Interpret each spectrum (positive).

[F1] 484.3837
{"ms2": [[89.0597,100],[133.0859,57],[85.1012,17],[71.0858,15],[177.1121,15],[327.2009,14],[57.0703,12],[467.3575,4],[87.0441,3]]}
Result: Tentatively CCCCCCCCCCOCCOCCOCCOCCOCCOCCOCCO or a related isomer (C24H50O8, [M+NH4]+). Likely class: Organooxygen compounds. tR 371 s.
Annotated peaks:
- 467.3575 = C24H51O8+ loss of NH3
- 327.2009 = C14H31O8+ loss of C10H23N
- 177.1121 = C8H17O4+
- 89.0597 = C4H9O2+
- 85.1012 = C6H13+
- 71.0858 = C5H11+
- 57.0703 = C4H9+
Chance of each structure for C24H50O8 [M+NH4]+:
- CCCCCCCCCCOCCOCCOCCOCCOCCOCCOCCO (0.68)
- other (0.32)

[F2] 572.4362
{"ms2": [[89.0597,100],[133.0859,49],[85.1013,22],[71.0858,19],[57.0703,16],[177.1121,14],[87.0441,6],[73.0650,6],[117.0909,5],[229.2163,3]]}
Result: Tentatively CCCCCCCCCCOCCOCCOCCOCCOCCOCCOCCOCCOCCO or a related isomer (C28H58O10, [M+NH4]+). Likely class: Organooxygen compounds. tR 372 s.
Annotated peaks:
- 177.1121 = C8H17O4+
- 117.0909 = C6H13O2+
- 89.0597 = C4H9O2+
- 87.0441 = C4H7O2+
- 85.1013 = C6H13+
- 73.0650 = C4H9O+
- 71.0858 = C5H11+
- 57.0703 = C4H9+
Chance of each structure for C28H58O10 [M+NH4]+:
- CCCCCCCCCCOCCOCCOCCOCCOCCOCCOCCOCCOCCO (0.54)
- CC(C)CCCCCCCOCCOCCOCCOCCOCCOCCOCCOCCOCCO (0.04)
- other (0.42)

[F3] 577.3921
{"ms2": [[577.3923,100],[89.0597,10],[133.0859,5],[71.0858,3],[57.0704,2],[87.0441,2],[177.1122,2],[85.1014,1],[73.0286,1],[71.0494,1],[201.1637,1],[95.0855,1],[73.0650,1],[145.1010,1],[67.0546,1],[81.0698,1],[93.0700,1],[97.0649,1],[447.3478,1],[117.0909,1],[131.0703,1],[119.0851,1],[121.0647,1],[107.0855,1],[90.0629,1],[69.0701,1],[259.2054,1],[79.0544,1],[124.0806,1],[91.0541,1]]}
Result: Likely formula C28H58O10 ([M+Na]+, ion C28H58NaO10+). This ion alone may not settle the call. tR 372 s.
Annotated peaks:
- 577.3923 = C28H58NaO10+ (precursor)
- 259.2054 = C18H27O+
- 201.1637 = C15H21+
- 177.1122 = C8H17O4+
- 145.1010 = C11H13+
- 131.0703 = C6H11O3+
- 121.0647 = C8H9O+
- 119.0851 = C9H11+
- 117.0909 = C6H13O2+
- 107.0855 = C8H11+
- 97.0649 = C6H9O+
- 95.0855 = C7H11+
- 93.0700 = C7H9+
- 91.0541 = C7H7+
- 89.0597 = C4H9O2+
- 87.0441 = C4H7O2+
- 85.1014 = C6H13+
- 81.0698 = C6H9+
- 79.0544 = C6H7+
- 73.0650 = C4H9O+
- 73.0286 = C3H5O2+
- 71.0858 = C5H11+
- 71.0494 = C4H7O+
- 69.0701 = C5H9+
- 67.0546 = C5H7+
- 57.0704 = C4H9+

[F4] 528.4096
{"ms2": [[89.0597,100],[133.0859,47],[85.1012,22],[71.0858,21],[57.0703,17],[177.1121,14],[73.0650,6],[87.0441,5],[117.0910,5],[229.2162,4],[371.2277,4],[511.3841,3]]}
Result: Likely CCCCCCCCCCOCCOCCOCCOCCOCCOCCOCCOCCO or a close isomer (C26H54O9, [M+NH4]+). Likely class: Organooxygen compounds. tR 372 s.
Annotated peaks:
- 229.2162 = C14H29O2+
- 177.1121 = C8H17O4+
- 117.0910 = C6H13O2+
- 89.0597 = C4H9O2+
- 87.0441 = C4H7O2+
- 85.1012 = C6H13+
- 73.0650 = C4H9O+
- 71.0858 = C5H11+
- 57.0703 = C4H9+
Chance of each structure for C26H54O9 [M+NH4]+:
- CCCCCCCCCCOCCOCCOCCOCCOCCOCCOCCOCCO (0.71)
- other (0.29)

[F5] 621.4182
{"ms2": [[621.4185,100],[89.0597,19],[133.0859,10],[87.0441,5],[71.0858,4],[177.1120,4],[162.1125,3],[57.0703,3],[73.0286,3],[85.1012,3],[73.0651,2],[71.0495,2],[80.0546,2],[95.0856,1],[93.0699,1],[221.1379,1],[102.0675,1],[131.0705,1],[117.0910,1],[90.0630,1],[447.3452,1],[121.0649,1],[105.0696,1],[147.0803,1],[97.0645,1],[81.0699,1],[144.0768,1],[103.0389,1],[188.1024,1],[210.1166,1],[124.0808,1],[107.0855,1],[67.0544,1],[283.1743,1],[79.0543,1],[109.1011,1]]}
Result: Tentatively CCCCCCCCCCOCCOCCOCCOCCOCCOCCOCCOCCOCCOCCO or a related isomer (C30H62O11, [M+Na]+). tR 372 s.
Annotated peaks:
- 621.4185 = C30H62NaO11+ (precursor)
- 447.3452 = C28H47O4+ loss of C2H15NaO7
- 221.1379 = C10H21O5+
- 177.1120 = C8H17O4+
- 147.0803 = C10H11O+
- 131.0705 = C6H11O3+
- 121.0649 = C8H9O+
- 117.0910 = C6H13O2+
- 105.0696 = C8H9+
- 103.0389 = C4H7O3+
- 97.0645 = C6H9O+
- 95.0856 = C7H11+
- 93.0699 = C7H9+
- 89.0597 = C4H9O2+
- 87.0441 = C4H7O2+
- 85.1012 = C6H13+
- 81.0699 = C6H9+
- 73.0651 = C4H9O+
- 73.0286 = C3H5O2+
- 71.0858 = C5H11+
- 71.0495 = C4H7O+
- 57.0703 = C4H9+
Chance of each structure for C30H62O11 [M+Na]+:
- CCCCCCCCCCOCCOCCOCCOCCOCCOCCOCCOCCOCCOCCO (0.56)
- other (0.44)

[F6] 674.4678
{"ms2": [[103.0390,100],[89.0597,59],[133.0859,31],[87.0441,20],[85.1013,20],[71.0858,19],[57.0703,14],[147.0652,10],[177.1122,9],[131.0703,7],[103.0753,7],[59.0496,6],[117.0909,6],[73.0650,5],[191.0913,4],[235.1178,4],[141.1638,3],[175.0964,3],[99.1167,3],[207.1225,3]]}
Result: Tentatively CCCCCCCCCCOCCOCCOCCOCCOCCOCCOCCOCCOCCOCCOCC(=O)O or a related isomer (C32H64O13, [M+NH4]+). tR 373 s.
Annotated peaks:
- 177.1122 = C8H17O4+
- 147.0652 = C6H11O4+
- 131.0703 = C6H11O3+
- 117.0909 = C6H13O2+
- 103.0753 = C5H11O2+
- 103.0390 = C4H7O3+
- 89.0597 = C4H9O2+
- 87.0441 = C4H7O2+
- 85.1013 = C6H13+
- 73.0650 = C4H9O+
- 71.0858 = C5H11+
- 59.0496 = C3H7O+
- 57.0703 = C4H9+
Chance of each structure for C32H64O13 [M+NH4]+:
- CCCCCCCCCCOCCOCCOCCOCCOCCOCCOCCOCCOCCOCCOCC(=O)O (0.65)
- other (0.35)

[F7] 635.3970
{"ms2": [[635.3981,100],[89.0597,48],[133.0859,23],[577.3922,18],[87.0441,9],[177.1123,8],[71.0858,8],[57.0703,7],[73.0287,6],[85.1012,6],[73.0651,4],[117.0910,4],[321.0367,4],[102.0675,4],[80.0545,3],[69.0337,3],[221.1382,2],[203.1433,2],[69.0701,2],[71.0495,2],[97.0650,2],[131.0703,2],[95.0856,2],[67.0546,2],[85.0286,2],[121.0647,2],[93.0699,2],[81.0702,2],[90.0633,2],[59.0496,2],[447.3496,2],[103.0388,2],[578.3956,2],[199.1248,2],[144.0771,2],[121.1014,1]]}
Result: Tentatively CCCCCCCCCCOCCOCCOCCOCCOCCOCCOCCOCCOCCOCC(=O)O or a related isomer (C30H60O12, [M+Na]+). Likely class: Carboxylic acids and derivatives. This ion alone may not settle the call. tR 373 s.
Annotated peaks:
- 635.3981 = C30H60NaO12+ (precursor)
- 221.1382 = C10H21O5+
- 203.1433 = C14H19O+
- 177.1123 = C8H17O4+
- 131.0703 = C6H11O3+
- 117.0910 = C6H13O2+
- 97.0650 = C6H9O+
- 95.0856 = C7H11+
- 89.0597 = C4H9O2+
- 87.0441 = C4H7O2+
- 85.1012 = C6H13+
- 85.0286 = C4H5O2+
- 73.0651 = C4H9O+
- 73.0287 = C3H5O2+
- 71.0858 = C5H11+
- 71.0495 = C4H7O+
- 69.0701 = C5H9+
- 69.0337 = C4H5O+
- 67.0546 = C5H7+
- 57.0703 = C4H9+

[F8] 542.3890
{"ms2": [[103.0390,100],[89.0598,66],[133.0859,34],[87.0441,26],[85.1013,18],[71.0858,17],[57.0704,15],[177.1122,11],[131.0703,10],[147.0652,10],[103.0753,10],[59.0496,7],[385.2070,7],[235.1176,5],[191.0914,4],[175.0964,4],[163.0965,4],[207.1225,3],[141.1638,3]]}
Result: Likely CCCCCCCCCCOCCOCCOCCOCCOCCOCCOCCOCC(=O)O or a close isomer (C26H52O10, [M+NH4]+). Likely class: Carboxylic acids and derivatives. tR 373 s.
Annotated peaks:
- 385.2070 = C16H33O10+ loss of C10H23N
- 235.1176 = C10H19O6+
- 191.0914 = C8H15O5+
- 177.1122 = C8H17O4+
- 175.0964 = C8H15O4+
- 147.0652 = C6H11O4+
- 131.0703 = C6H11O3+
- 103.0753 = C5H11O2+
- 103.0390 = C4H7O3+
- 89.0598 = C4H9O2+
- 87.0441 = C4H7O2+
- 85.1013 = C6H13+
- 71.0858 = C5H11+
- 59.0496 = C3H7O+
- 57.0704 = C4H9+
Chance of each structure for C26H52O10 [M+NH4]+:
- CCCCCCCCCCOCCOCCOCCOCCOCCOCCOCCOCC(=O)O (0.75)
- other (0.25)

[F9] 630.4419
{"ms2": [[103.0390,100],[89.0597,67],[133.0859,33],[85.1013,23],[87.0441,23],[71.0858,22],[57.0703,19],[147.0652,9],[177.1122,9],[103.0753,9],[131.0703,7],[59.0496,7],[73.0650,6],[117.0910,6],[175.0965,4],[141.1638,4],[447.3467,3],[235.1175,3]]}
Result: Tentatively CCCCCCCCCCOCCOCCOCCOCCOCCOCCOCCOCCOCCOCC(=O)O or a related isomer (C30H60O12, [M+NH4]+). Likely class: Carboxylic acids and derivatives. tR 374 s.
Annotated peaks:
- 177.1122 = C8H17O4+
- 147.0652 = C6H11O4+
- 131.0703 = C6H11O3+
- 117.0910 = C6H13O2+
- 103.0753 = C5H11O2+
- 103.0390 = C4H7O3+
- 89.0597 = C4H9O2+
- 87.0441 = C4H7O2+
- 85.1013 = C6H13+
- 73.0650 = C4H9O+
- 71.0858 = C5H11+
- 59.0496 = C3H7O+
- 57.0703 = C4H9+
Chance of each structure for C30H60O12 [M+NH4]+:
- CCCCCCCCCCOCCOCCOCCOCCOCCOCCOCCOCCOCCOCC(=O)O (0.70)
- other (0.30)

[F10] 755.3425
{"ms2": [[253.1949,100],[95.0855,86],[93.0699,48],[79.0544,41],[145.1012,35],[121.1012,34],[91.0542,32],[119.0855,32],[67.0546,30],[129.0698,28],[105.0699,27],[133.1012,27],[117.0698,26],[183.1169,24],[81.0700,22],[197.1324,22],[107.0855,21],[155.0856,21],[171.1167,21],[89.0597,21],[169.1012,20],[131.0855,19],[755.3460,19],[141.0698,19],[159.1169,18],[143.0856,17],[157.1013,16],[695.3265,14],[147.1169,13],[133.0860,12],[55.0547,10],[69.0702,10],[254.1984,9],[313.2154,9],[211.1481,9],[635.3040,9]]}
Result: Small ions: 171.1167 C13H15+, 169.1012 C13H13+, 159.1169 C12H15+, 157.1013 C12H13+, 155.0856 C12H11+, 147.1169 C11H15+, 145.1012 C11H13+, 143.0856 C11H11+, 141.0698 C11H9+, 131.0855 C10H11+, 129.0698 C10H9+, 121.1012 C9H13+, 119.0855 C9H11+, 117.0698 C9H9+, 107.0855 C8H11+, 105.0699 C8H9+, 95.0855 C7H11+, 93.0699 C7H9+, 91.0542 C7H7+, 89.0597 C4H9O2+, 81.0700 C6H9+, 79.0544 C6H7+, 69.0702 C5H9+, 67.0546 C5H7+, 55.0547 C4H7+. Commonly read as 91.0542 (benzyl or tropylium), 89.0597 (polyethylene glycol unit), though other structures fit. Candidate ion formulas, none certain: C44H51O11+, score 0.47. tR 374 s.

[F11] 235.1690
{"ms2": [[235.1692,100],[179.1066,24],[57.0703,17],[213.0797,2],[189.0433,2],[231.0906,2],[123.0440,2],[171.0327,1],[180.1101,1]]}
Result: [M+H]+ of C15H22O2, probably 3,5-Ditert-butyl-4-hydroxybenzaldehyde, CC(C)(C)c1cc(C=O)cc(C(C)(C)C)c1O. tR 374 s.
Annotated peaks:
- 235.1692 = C15H23O2+ (precursor)
- 179.1066 = C11H15O2+ from *c1cc(C=O)cc(C(C)(C)C)c1O
- 123.0440 = C7H7O2+ loss of C8H16
- 57.0703 = C4H9+ from *C(C)(C)C
Chance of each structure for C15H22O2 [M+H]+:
- 3,5-Ditert-butyl-4-hydroxybenzaldehyde, CC(C)(C)c1cc(C=O)cc(C(C)(C)C)c1O (0.88)
- 3,5-Di-tert-butylsalicylaldehyde, CC(C)(C)c1cc(C=O)c(O)c(C(C)(C)C)c1 (0.06)
- other (0.06)

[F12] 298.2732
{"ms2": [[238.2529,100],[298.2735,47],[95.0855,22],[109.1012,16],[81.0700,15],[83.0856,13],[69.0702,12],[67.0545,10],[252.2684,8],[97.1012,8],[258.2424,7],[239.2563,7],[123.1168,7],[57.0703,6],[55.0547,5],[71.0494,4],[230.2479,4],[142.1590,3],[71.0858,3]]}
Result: Likely formula C18H35NO2 ([M+H]+, ion C18H36NO2+). tR 374 s.
Annotated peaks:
- 298.2735 = C18H36NO2+ (precursor)
- 258.2424 = C15H32NO2+ loss of C3H4
- 252.2684 = C17H34N+ loss of CH2O2
- 238.2529 = C16H32N+ loss of C2H4O2
- 123.1168 = C9H15+ loss of C9H21NO2
- 109.1012 = C8H13+ loss of C10H23NO2
- 97.1012 = C7H13+
- 95.0855 = C7H11+
- 83.0856 = C6H11+
- 81.0700 = C6H9+
- 69.0702 = C5H9+
- 67.0545 = C5H7+
- 57.0703 = C4H9+
- 55.0547 = C4H7+
Chance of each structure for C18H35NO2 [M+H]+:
- 3-aminooctadec-13-enoic acid, CCCCC=CCCCCCCCCCC(N)CC(=O)O (0.12)
- CCCCCCCCCCC=CCC(OC(C)=O)C(C)N (in silico) (0.04)
- other (0.84)

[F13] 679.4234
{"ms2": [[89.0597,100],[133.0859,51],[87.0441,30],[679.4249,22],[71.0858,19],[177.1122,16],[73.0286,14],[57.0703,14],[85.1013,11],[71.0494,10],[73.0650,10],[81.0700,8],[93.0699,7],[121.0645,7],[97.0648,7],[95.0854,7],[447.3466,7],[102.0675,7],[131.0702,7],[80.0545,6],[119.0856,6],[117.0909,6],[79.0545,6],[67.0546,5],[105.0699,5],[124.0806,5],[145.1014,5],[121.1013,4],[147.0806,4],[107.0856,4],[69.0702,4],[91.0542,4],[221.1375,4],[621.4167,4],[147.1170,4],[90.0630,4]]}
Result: Tentatively CCCCCCCCCCOCCOCCOCCOCCOCCOCCOCCOCCOCCOCCOCC(=O)O or a related isomer (C32H64O13, [M+Na]+). This ion alone may not settle the call. tR 375 s.
Annotated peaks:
- 679.4249 = C32H64NaO13+ (precursor)
- 621.4167 = C30H62NaO11+ loss of C2H2O2
- 221.1375 = C10H21O5+
- 177.1122 = C8H17O4+
- 147.1170 = C11H15+
- 147.0806 = C10H11O+
- 145.1014 = C11H13+
- 131.0702 = C6H11O3+
- 121.1013 = C9H13+
- 121.0645 = C8H9O+
- 119.0856 = C9H11+
- 117.0909 = C6H13O2+
- 107.0856 = C8H11+
- 105.0699 = C8H9+
- 97.0648 = C6H9O+
- 95.0854 = C7H11+
- 93.0699 = C7H9+
- 91.0542 = C7H7+
- 89.0597 = C4H9O2+
- 87.0441 = C4H7O2+
- 85.1013 = C6H13+
- 81.0700 = C6H9+
- 79.0545 = C6H7+
- 73.0650 = C4H9O+
- 73.0286 = C3H5O2+
- 71.0858 = C5H11+
- 71.0494 = C4H7O+
- 69.0702 = C5H9+
- 67.0546 = C5H7+
- 57.0703 = C4H9+

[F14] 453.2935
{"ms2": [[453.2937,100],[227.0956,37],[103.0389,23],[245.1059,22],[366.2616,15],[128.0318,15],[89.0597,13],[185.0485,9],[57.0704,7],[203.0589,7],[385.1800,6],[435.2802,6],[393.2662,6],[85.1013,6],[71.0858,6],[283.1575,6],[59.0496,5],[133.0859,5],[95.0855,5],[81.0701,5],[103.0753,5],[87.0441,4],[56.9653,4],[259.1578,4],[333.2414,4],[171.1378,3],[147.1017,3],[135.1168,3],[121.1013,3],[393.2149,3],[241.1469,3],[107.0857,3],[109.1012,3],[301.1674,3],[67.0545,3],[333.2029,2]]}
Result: Likely formula C22H42N2O6 ([M+Na]+, ion C22H42N2NaO6+). Likely class: Carboxylic acids and derivatives. This scan alone may not settle the call. tR 375 s.
Annotated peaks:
- 453.2937 = C22H42N2NaO6+ (precursor)
- 366.2616 = C19H37NNaO4+ loss of C3H5NO2
- 171.1378 = C10H19O2+
- 147.1017 = C7H15O3+
- 135.1168 = C10H15+
- 128.0318 = C3H7NNaO3+
- 121.1013 = C9H13+
- 109.1012 = C8H13+
- 107.0857 = C8H11+
- 103.0753 = C5H11O2+
- 103.0389 = C4H7O3+
- 95.0855 = C7H11+
- 87.0441 = C4H7O2+
- 85.1013 = C6H13+
- 81.0701 = C6H9+
- 71.0858 = C5H11+
- 67.0545 = C5H7+
- 59.0496 = C3H7O+
- 57.0704 = C4H9+

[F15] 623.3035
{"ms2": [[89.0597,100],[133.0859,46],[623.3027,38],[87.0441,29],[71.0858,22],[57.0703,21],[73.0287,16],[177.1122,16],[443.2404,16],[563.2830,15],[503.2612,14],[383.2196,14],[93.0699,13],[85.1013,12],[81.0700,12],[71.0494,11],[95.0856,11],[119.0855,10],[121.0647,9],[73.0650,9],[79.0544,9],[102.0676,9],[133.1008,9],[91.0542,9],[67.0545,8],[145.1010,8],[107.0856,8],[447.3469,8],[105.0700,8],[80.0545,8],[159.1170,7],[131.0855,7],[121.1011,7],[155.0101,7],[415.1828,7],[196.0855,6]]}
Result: Mass differences fit C2H4O2 to 563.2830, C6H12O6 to 443.2404. Small ions: 159.1170 C12H15+, 145.1010 C11H13+, 131.0855 C10H11+, 121.1011 C9H13+, 119.0855 C9H11+, 107.0856 C8H11+, 105.0700 C8H9+, 95.0856 C7H11+, 93.0699 C7H9+, 91.0542 C7H7+, 89.0597 C4H9O2+, 87.0441 C4H7O2+, 85.1013 C6H13+, 81.0700 C6H9+, 79.0544 C6H7+, 73.0650 C4H9O+, 73.0287 C3H5O2+, 71.0858 C5H11+, 71.0494 C4H7O+, 67.0545 C5H7+, 57.0703 C4H9+. Commonly read as 89.0597 (polyethylene glycol unit), though other structures fit. Candidate ion formulas, none certain: C30H48NaO12+, score 0.21. tR 376 s.

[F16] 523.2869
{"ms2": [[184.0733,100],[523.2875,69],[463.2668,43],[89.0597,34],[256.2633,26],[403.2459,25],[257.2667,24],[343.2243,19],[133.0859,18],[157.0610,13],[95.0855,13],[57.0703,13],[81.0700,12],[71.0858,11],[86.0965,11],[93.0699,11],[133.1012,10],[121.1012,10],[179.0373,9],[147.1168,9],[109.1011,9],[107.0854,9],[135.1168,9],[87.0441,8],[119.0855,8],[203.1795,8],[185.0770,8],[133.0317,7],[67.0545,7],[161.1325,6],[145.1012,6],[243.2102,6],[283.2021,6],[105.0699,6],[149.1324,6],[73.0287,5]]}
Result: Mass differences fit C2H4O2 to 463.2668, C6H12O6 to 343.2243. Small ions: 161.1325 C12H17+, 157.0610 C6H9N2O3+, 149.1324 C11H17+, 147.1168 C11H15+, 145.1012 C11H13+, 135.1168 C10H15+, 121.1012 C9H13+, 119.0855 C9H11+, 109.1011 C8H13+, 107.0854 C8H11+, 105.0699 C8H9+, 95.0855 C7H11+, 93.0699 C7H9+, 89.0597 C4H9O2+, 87.0441 C4H7O2+, 86.0965 C5H12N+, 81.0700 C6H9+, 73.0287 C3H5O2+, 71.0858 C5H11+, 67.0545 C5H7+, 57.0703 C4H9+. Commonly read as 89.0597 (polyethylene glycol unit), though other structures fit. tR 378 s.

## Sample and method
Source: Homo sapiens
MS platform: Q Exactive
Study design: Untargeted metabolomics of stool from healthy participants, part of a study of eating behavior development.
Clinical group: healthy
Method: C18 RP-UHPLC, Q Exactive, positive mode
Material: stool
Extract: ethanol-water (9:1)
Study: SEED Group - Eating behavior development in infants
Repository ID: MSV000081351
